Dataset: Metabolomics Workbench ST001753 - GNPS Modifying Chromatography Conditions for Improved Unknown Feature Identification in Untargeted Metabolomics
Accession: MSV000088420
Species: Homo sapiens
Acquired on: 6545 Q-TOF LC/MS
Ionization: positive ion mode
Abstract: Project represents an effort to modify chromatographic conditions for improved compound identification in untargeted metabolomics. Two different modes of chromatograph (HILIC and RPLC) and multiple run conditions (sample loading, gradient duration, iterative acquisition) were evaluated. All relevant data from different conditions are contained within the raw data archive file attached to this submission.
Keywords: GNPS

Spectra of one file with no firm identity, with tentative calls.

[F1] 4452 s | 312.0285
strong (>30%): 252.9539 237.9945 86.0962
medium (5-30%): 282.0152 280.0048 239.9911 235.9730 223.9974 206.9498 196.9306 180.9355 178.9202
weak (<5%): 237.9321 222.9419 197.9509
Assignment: Losses from the precursor: C3H9N to 252.9539. Fragments with one fitting formula: 86.0962 C5H12N+. Possible markers: 86.0962 (leucine or isoleucine immonium).

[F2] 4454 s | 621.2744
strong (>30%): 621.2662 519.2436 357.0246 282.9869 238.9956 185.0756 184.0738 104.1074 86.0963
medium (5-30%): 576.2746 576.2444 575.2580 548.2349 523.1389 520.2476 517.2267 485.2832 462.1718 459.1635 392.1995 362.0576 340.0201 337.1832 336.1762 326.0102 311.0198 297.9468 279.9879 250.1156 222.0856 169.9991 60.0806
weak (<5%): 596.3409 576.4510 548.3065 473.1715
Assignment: Fragments with one fitting formula: 86.0963 C5H12N+, 60.0806 C3H10N+.

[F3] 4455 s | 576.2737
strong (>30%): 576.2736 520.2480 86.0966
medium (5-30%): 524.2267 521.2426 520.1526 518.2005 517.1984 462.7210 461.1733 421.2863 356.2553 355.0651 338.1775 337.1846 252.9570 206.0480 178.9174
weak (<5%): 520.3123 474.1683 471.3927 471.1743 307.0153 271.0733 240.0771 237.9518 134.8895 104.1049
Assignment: Losses from the precursor: C3H9N to 517.1984. Fragments with one fitting formula: 86.0966 C5H12N+. Possible markers: 86.0966 (leucine or isoleucine immonium).
